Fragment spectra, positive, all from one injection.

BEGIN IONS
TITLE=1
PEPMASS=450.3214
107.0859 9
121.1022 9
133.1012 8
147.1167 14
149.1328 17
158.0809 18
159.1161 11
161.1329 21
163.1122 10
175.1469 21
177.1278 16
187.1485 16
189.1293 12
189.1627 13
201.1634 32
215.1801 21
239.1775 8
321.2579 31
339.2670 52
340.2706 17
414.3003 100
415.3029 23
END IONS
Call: [M+H]+ of C26H43NO5, probably Glycoursodeoxycholic acid, CC(CCC(=O)NCC(=O)O)C1CCC2C3C(O)CC4CC(O)CCC4(C)C3CCC12C. Likely class: Steroids and steroid derivatives. Confidence 0.83. Observed at 5.9 min.
Structure candidates for C26H43NO5 [M+H]+, most likely first: Glycoursodeoxycholic acid, CC(CCC(=O)NCC(=O)O)C1CCC2C3C(O)CC4CC(O)CCC4(C)C3CCC12C 83%; glycodeoxycholic acid, CC(CCC(=O)NCC(=O)O)C1CCC2C3CCC4CC(O)CCC4(C)C3CC(O)C12C 3%; other 14%

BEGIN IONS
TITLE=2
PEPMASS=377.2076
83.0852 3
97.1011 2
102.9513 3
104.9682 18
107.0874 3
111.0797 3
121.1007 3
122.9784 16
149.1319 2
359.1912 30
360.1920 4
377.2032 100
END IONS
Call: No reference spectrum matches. No formula scored well. Small ions: 149.1319 C11H17+, 121.1007 C9H13+, 97.1011 C7H13+, 83.0852 C6H11+. Observed at 5.7 min.

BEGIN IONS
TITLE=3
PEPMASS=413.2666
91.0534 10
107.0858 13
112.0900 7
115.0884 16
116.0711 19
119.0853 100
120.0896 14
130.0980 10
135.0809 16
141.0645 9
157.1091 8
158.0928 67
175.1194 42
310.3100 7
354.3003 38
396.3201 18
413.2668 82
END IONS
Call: Tentative composition C24H38NaO4+. A better scan would help confirm this. Confidence 0.88. Observed at 6.3 min.

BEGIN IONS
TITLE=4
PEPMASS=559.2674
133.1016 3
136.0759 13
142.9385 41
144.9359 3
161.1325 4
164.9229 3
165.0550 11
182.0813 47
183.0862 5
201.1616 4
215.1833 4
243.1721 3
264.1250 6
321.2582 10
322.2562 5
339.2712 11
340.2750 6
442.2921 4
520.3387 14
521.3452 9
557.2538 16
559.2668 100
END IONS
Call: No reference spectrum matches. No formula scored well. Small ions: 161.1325 C12H17+, 136.0759 C8H10NO+, 133.1016 C10H13+. Observed at 6.1 min.

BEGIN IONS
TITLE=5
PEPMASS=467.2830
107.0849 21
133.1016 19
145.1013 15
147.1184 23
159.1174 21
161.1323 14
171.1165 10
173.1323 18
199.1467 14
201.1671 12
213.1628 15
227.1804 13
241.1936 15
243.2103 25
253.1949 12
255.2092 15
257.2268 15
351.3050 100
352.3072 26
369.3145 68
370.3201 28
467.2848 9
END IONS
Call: Assigned ions: 369.3145 C26H41O+, 243.2103 C18H27+, 159.1174 C12H15+, 107.0849 C8H11+. Ion C26H43O5S+, likely [M+H-2H2O]+ of C26H46O7S; structure open. Likely class: Steroids and steroid derivatives. Confidence 0.82. Observed at 6.1 min.

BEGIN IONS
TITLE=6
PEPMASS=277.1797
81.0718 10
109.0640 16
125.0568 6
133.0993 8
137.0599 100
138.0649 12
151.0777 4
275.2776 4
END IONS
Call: Ion formula C17H25O3+; adduct and structure open. A better scan would help confirm this. Confidence 0.97. Observed at 5.9 min.

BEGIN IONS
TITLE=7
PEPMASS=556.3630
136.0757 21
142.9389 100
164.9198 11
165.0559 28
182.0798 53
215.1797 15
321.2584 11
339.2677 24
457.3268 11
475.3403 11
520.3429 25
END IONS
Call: Ion formula C33H50NO6+; adduct and structure open. Observed at 6.1 min.

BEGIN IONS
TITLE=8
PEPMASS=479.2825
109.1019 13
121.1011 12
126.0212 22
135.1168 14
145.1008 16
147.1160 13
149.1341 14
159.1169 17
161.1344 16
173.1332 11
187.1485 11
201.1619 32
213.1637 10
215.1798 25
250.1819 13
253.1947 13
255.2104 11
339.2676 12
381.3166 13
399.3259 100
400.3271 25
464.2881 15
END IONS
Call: Peaks explained: 399.3259 C27H43O2+, 215.1798 C16H23+. Ion C27H43O5S+, likely [M+H-2H2O]+ of C27H46O7S; structure open. Likely class: Steroids and steroid derivatives. Confidence 0.78. Observed at 5.7 min.

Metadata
Organism or sample type: Kyphosus vaigiensis
MS platform: maXis
Preparation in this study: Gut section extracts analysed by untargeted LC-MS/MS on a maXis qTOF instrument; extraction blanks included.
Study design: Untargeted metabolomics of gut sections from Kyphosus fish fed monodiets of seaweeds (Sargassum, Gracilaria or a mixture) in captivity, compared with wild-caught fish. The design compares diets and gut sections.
Material: gut (foregut or midgut)
Treatment: Gracilaria diet
Setting: farmed
Data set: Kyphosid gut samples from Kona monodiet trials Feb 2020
Keywords: fish, seaweed, digestion, metabolomics
